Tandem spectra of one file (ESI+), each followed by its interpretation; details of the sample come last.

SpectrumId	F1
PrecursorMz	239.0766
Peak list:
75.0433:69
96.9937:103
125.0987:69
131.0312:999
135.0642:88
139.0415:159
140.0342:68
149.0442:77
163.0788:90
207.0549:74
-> By mass alone: 140.0342 C6H6NO3+, 75.0433 C3H7O2+. Candidate ion formulas, none certain: C9H11N4O4+ (44% of fragment height). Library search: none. Retention 1.4 min.

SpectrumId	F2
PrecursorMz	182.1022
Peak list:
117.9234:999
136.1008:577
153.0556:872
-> Ion formula C6H16NO5+; adduct and structure open. Another ion of the same compound would help confirm this. Some main peaks are unassigned, so the spectrum may be mixed. Retention 2.0 min.

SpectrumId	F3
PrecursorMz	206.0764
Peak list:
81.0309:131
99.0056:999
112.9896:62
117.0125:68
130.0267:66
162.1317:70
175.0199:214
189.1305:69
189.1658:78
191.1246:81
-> Candidate ion formulas, none certain: C6H12N3O5+ (42% of fragment height). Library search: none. Retention 1.8 min.

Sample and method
Instrument: maXis
Run type: blank
Dataset: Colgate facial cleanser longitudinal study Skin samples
